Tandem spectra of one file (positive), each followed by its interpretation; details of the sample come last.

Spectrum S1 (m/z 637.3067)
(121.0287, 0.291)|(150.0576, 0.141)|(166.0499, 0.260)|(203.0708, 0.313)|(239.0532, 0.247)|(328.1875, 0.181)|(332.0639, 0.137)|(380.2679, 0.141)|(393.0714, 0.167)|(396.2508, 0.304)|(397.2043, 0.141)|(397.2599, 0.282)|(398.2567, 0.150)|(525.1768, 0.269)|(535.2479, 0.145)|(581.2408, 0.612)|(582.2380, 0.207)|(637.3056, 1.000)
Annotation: Best ion formula, uncertain: C23H46N6NaO13+. This scan alone may not settle the call. Elutes at 10.0 min.
Structure candidates for C23H46N6O13 [M+Na]+, most likely first: Neomycin, NCC1OC(OC2C(CO)OC(OC3C(O)C(N)CC(N)C3OC3OC(CN)C(O)C(O)C3N)C2O)C(N)C(O)C1O (18%) | not listed (82%)

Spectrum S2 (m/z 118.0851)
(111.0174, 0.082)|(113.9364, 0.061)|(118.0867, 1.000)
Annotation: Best ion formula, uncertain: C5H12NO2+. Elutes at 10.1 min.

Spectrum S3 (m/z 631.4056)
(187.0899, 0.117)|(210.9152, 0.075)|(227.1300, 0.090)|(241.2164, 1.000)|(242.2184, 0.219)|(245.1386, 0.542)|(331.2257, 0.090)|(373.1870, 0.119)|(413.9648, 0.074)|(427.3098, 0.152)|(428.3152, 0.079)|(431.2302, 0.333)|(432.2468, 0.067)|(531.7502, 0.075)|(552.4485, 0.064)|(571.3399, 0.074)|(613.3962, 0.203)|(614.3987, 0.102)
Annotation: Likely formula C33H58O11 ([M+H]+, ion C33H59O11+). Another ion of the same compound would help confirm this. Elutes at 10.1 min.

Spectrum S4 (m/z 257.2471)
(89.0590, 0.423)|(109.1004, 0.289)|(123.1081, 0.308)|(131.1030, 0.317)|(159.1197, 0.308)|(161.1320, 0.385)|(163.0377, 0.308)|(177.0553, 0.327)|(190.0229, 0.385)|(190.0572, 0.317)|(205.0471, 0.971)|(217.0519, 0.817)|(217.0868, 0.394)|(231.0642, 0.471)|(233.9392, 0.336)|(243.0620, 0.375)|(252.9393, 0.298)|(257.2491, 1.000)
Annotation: Best ion formula, uncertain: C16H33O2+. Much of the strong signal is not assigned to this ion. Elutes at 10.1 min.

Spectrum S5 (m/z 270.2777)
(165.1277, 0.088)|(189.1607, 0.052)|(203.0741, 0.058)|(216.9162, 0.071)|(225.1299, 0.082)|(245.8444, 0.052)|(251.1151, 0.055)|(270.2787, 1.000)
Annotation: Best ion formula, uncertain: C17H36NO+. This scan alone may not settle the call. Elutes at 10.1 min.

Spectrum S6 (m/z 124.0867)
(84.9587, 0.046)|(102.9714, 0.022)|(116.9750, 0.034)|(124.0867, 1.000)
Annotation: Best ion formula, uncertain: C6H10N3+. Elutes at 10.1 min.

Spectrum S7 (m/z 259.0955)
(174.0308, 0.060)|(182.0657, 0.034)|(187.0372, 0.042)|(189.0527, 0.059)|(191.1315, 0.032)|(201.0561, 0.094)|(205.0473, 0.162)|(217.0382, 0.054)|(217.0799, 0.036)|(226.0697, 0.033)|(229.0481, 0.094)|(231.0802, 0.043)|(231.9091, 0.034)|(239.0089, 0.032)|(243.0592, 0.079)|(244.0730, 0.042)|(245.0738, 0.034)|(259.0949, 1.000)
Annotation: Best ion formula, uncertain: C15H15O4+. Elutes at 10.2 min.

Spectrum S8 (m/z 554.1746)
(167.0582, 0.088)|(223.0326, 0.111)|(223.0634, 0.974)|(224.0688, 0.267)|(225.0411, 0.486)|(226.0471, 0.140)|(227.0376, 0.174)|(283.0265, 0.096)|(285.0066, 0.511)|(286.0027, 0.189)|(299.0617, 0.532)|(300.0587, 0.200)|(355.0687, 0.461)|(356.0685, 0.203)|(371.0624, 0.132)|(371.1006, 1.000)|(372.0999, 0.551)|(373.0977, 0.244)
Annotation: Reads as siloxane background ion. Elutes at 10.2 min.

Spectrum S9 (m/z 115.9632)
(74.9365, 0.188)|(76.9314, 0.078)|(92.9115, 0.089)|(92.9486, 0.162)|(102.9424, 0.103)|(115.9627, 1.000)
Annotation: Reads as inorganic or metal-containing ion. This scan alone may not settle the call. Elutes at 10.3 min.

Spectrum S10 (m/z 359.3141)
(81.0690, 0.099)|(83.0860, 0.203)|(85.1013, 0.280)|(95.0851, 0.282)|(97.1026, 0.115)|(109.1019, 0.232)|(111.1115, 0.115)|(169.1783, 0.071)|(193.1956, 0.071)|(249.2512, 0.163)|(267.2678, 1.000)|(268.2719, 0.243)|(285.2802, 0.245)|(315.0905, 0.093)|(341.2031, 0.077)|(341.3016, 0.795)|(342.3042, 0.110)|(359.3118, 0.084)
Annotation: Fragments: 341.3016 C21H41O3+, 267.2678 C18H35O+, 95.0851 C7H11+, 85.1013 C6H13+. Likely the lipid MG 18:0 (C21H42O4, [M+H]+). Elutes at 10.4 min.

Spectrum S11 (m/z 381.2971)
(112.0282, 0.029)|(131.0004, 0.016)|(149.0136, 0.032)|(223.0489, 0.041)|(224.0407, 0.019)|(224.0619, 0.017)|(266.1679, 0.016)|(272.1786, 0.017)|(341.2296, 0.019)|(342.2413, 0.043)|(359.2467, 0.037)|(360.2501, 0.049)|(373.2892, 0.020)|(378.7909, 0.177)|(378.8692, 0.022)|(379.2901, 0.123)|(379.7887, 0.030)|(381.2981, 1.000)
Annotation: The ion is C21H42NaO4+. Another ion of the same compound would help confirm this. Elutes at 10.4 min.

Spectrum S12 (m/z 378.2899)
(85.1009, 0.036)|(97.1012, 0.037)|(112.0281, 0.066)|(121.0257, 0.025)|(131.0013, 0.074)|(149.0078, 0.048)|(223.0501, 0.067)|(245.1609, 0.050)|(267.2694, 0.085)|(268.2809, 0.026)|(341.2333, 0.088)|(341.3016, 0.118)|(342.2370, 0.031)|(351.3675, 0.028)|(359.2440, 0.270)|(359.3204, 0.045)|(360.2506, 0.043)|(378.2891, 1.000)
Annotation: Low-mass fragments fit 97.1012 C7H13+, 85.1009 C6H13+. Elutes at 10.4 min.

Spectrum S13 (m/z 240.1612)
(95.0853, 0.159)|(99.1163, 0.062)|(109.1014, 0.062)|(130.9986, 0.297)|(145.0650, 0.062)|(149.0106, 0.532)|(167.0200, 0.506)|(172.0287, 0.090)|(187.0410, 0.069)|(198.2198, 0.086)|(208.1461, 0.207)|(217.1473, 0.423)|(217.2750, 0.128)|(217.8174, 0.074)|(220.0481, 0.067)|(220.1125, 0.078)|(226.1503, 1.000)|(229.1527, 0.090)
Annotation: Low-mass fragments fit 109.1014 C8H13+, 99.1163 C7H15+, 95.0853 C7H11+. Elutes at 10.4 min.

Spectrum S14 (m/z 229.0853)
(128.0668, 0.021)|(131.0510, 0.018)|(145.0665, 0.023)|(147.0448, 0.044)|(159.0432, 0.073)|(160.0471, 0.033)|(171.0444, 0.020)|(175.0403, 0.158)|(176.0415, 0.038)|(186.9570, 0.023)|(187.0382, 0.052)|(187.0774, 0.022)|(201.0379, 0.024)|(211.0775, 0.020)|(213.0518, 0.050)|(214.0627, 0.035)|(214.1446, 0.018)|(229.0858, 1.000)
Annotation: The ion is C14H13O3+. Elutes at 10.5 min.

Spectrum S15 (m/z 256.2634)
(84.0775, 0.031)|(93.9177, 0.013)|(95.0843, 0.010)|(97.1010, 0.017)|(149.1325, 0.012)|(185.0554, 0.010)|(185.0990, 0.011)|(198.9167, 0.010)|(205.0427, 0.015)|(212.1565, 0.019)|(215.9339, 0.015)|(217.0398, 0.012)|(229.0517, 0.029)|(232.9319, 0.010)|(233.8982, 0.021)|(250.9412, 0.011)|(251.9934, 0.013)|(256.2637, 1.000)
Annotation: Best ion formula, uncertain: C16H34NO+. This scan alone may not settle the call. Elutes at 10.5 min.

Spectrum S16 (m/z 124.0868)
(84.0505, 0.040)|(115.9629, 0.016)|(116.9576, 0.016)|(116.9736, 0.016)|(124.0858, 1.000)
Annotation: Best ion formula, uncertain: C6H10N3+. Elutes at 10.7 min.

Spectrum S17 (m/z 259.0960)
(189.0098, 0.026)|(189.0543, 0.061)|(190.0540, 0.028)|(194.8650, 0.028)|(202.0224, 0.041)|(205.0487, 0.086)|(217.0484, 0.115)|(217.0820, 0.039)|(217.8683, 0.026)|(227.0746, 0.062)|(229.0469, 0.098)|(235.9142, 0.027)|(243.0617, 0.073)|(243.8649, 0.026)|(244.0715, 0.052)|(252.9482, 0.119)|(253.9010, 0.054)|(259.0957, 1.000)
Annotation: Fragments: 229.0469 C13H9O4+, 217.0484 C12H9O4+, 205.0487 C11H9O4+. Likely formula C15H14O4 ([M+H]+, ion C15H15O4+). Elutes at 10.8 min.

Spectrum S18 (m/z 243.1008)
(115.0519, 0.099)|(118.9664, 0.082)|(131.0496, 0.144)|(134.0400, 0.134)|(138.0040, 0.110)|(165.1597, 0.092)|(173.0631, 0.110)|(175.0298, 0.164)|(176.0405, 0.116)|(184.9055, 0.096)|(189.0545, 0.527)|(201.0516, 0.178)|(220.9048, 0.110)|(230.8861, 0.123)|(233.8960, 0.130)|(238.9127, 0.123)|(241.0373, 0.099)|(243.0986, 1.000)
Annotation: The ion is C15H15O3+. This scan alone may not settle the call. Elutes at 10.8 min.

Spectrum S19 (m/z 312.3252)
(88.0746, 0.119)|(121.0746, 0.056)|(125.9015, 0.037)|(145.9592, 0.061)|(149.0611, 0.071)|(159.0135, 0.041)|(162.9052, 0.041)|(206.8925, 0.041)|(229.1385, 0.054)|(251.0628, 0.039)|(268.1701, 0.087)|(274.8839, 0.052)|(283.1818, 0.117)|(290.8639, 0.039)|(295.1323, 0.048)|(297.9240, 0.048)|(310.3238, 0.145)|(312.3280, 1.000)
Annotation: Best ion formula, uncertain: C20H42NO+. This scan alone may not settle the call. Elutes at 10.9 min.

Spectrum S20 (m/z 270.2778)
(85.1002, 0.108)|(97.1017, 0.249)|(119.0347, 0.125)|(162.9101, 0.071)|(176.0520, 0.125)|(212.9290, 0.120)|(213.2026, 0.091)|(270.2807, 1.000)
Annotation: Best ion formula, uncertain: C17H36NO+. This scan alone may not settle the call. Elutes at 11.0 min.

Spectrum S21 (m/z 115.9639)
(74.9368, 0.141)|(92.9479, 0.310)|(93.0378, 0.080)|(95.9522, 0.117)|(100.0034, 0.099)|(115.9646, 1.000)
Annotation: Reads as inorganic or metal-containing ion. This scan alone may not settle the call. Elutes at 11.1 min.

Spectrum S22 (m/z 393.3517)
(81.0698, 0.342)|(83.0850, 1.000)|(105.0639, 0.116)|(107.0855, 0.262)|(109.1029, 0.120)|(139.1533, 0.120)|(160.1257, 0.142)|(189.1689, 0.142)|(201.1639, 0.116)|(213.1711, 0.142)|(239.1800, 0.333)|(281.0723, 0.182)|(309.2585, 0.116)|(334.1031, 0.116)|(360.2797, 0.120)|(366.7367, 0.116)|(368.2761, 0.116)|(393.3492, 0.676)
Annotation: Candidate ion formulas, none certain: C29H45+ 0.46. Low-mass fragments fit 107.0855 C8H11+, 83.0850 C6H11+, 81.0698 C6H9+. Elutes at 11.2 min.

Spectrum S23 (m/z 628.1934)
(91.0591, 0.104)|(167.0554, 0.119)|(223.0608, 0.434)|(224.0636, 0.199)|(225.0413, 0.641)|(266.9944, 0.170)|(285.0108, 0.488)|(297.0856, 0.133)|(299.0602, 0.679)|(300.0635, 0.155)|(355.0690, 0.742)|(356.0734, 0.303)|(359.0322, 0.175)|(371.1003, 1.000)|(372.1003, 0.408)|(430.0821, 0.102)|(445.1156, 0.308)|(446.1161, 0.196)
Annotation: Reads as siloxane background ion. Elutes at 11.2 min.

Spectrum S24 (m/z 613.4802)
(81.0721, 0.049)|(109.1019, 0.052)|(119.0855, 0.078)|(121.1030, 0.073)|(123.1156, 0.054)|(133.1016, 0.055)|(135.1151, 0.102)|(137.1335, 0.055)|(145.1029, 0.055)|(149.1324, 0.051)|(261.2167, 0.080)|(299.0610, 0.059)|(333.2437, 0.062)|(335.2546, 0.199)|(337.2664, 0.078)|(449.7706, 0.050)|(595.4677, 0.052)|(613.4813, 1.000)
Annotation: Likely formula C39H64O5 ([M+H]+, ion C39H65O5+). Elutes at 11.2 min.

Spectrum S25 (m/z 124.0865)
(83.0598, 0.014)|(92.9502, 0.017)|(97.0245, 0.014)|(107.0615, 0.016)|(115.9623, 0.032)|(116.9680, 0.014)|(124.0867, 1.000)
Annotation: The ion is C6H10N3+. Elutes at 11.3 min.

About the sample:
Species: Citrus sinensis
Acquired on: maXis 4G
Study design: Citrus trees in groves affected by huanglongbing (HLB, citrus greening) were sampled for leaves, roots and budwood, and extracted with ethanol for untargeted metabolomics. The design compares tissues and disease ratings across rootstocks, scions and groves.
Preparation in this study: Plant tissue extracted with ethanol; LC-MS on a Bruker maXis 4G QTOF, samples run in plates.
Hlb disease rating: 4
Genotype: rootstock: Sour Orange
Health: Sick
Material: Roots
Strain: Parson Brown
Study: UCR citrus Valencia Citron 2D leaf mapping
